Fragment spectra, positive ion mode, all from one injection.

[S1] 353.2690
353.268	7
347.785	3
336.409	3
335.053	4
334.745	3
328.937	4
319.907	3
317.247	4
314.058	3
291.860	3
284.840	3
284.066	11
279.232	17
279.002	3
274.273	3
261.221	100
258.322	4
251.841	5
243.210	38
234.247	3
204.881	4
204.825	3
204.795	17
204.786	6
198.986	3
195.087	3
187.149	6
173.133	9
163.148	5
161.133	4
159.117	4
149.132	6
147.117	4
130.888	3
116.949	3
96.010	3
C21H37O4+; most likely C21H36O4 as [M+H]+. No structure assigned. Confidence 0.85. Elutes at 13.0 min.
Annotated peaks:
m/z 353.268 C21H37O4+ (precursor)
m/z 317.247 C21H33O2+ loss of 2 H2O
m/z 279.232 C18H31O2+ loss of C3H6O2
m/z 261.221 C18H29O+ loss of C3H8O3
m/z 243.210 C18H27+ loss of C3H10O4
m/z 187.149 C14H19+ loss of C7H18O4
m/z 173.133 C13H17+ loss of C8H20O4
m/z 163.148 C12H19+ loss of C9H18O4
m/z 149.132 C11H17+

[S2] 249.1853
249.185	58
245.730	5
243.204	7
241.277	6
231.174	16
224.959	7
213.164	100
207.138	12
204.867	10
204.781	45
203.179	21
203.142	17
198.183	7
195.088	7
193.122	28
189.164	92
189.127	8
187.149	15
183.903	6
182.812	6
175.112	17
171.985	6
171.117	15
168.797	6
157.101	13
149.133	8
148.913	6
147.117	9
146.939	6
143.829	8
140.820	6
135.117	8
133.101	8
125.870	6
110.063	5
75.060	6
C16H25O2+; most likely C16H24O2 as [M+H]+. No structure assigned. Confidence 0.72. Elutes at 15.5 min.
Annotated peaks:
m/z 249.185 C16H25O2+ (precursor)
m/z 231.174 C16H23O+ loss of H2O
m/z 213.164 C16H21+ loss of 2 H2O
m/z 207.138 C13H19O2+ loss of C3H6
m/z 203.179 C15H23+ loss of CH2O2
m/z 203.142 C14H19O+ loss of C2H6O
m/z 193.122 C12H17O2+ loss of C4H8
m/z 189.164 C14H21+ loss of C2H4O2
m/z 189.127 C13H17O+ loss of C3H8O
m/z 187.149 C14H19+ loss of C2H6O2
m/z 175.112 C12H15O+ loss of C4H10O
m/z 171.117 C13H15+ loss of C3H10O2
m/z 149.133 C11H17+ loss of C5H8O2
m/z 147.117 C11H15+ loss of C5H10O2
m/z 135.117 C10H15+ loss of C6H10O2
m/z 133.101 C10H13+ loss of C6H12O2

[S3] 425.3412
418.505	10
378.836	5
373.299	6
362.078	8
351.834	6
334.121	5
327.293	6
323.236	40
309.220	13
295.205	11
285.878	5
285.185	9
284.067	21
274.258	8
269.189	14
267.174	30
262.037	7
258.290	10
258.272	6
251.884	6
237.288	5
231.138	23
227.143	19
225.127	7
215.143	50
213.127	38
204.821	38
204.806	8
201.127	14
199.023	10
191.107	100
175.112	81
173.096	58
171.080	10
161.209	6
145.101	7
C29H45O2+; most likely C29H44O2 as [M+H]+. No structure assigned. Class: Steroids and steroid derivatives. Confidence 0.73. Elutes at 29.4 min.
Chance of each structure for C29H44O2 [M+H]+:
CCC(C=CC(C)C1CCC2C3=C(CCC21C)C1(C)CCC(O)CC1=CC3=O)C(C)C: 0.34
CC(C)C(C)C1CC1C(C)C1CCC2C3=C(CCC21C)C1(C)CCC(O)CC1=CC3=O (in silico): 0.03
other: 0.63
Annotated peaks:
m/z 323.236 C23H31O+ loss of C6H14O
m/z 295.205 C21H27O+ loss of C8H18O
m/z 285.185 C19H25O2+ loss of C10H20
m/z 269.189 C19H25O+ loss of C10H20O
m/z 267.174 C19H23O+ loss of C10H22O
m/z 231.138 C15H19O2+ loss of C14H26
m/z 227.143 C16H19O+ loss of C13H26O
m/z 225.127 C16H17O+
m/z 215.143 C15H19O+
m/z 213.127 C15H17O+
m/z 201.127 C14H17O+
m/z 191.107 C12H15O2+
m/z 175.112 C12H15O+
m/z 173.096 C12H13O+
m/z 171.080 C12H11O+
m/z 145.101 C11H13+

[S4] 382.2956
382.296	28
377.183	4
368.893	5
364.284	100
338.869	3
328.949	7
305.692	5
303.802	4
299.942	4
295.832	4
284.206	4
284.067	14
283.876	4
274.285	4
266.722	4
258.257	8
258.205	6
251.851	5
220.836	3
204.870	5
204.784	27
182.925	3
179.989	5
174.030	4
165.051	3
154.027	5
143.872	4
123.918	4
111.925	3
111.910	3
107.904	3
Ion formula probably C22H40NO4+. Confidence 0.84. Elutes at 14.5 min.
Annotated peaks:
m/z 382.296 C22H40NO4+ (precursor)
m/z 364.284 C22H38NO3+ loss of H2O

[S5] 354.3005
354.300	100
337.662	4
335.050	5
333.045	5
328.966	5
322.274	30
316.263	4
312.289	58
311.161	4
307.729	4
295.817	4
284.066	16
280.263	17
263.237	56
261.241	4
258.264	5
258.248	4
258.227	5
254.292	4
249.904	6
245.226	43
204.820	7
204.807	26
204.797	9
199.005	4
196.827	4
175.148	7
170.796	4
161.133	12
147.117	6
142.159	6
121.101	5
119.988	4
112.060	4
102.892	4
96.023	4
C21H40NO3+; most likely C21H39NO3 as [M+H]+. No structure assigned. Class: Fatty Acyls. Confidence 0.89. Elutes at 25.7 min.
Annotated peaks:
m/z 354.300 C21H40NO3+ (precursor)
m/z 322.274 C20H36NO2+ loss of CH4O
m/z 312.289 C19H38NO2+ loss of C2H2O
m/z 280.263 C18H34NO+ loss of C3H6O2
m/z 263.237 C18H31O+ loss of C3H9NO2
m/z 245.226 C18H29+ loss of C3H11NO3
m/z 175.148 C13H19+ loss of C8H21NO3
m/z 161.133 C12H17+ loss of C9H23NO3
m/z 147.117 C11H15+
m/z 142.159 C9H20N+
m/z 121.101 C9H13+

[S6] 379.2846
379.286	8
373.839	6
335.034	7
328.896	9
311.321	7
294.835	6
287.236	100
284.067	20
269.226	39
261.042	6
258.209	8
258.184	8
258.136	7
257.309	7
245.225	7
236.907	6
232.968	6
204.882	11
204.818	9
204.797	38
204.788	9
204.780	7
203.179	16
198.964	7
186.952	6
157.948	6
Ion formula probably C23H39O4+. Confidence 0.63. Elutes at 20.7 min.
Annotated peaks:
m/z 379.286 C23H39O4+ (precursor)
m/z 287.236 C20H31O+ loss of C3H8O3
m/z 269.226 C20H29+ loss of C3H10O4
m/z 203.179 C15H23+ loss of C8H16O4

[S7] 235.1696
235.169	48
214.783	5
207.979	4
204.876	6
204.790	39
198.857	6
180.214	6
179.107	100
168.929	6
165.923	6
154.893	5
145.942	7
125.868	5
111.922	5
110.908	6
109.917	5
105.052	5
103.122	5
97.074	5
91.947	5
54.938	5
Ion formula probably C15H23O2+. A better scan would help confirm this. Confidence 0.72. Elutes at 13.5 min.
Annotated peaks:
m/z 235.169 C15H23O2+ (precursor)
m/z 179.107 C11H15O2+ loss of C4H8

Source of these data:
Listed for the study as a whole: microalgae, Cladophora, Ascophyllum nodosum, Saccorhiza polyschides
Acquired on: LTQ Orbitrap
Preparation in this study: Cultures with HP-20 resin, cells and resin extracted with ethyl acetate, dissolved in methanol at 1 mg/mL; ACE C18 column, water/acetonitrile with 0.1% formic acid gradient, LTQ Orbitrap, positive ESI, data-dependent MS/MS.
Run details: extract: ethyl acetate; strain: CCAP 7-2B; material: microalgal culture extract
Title: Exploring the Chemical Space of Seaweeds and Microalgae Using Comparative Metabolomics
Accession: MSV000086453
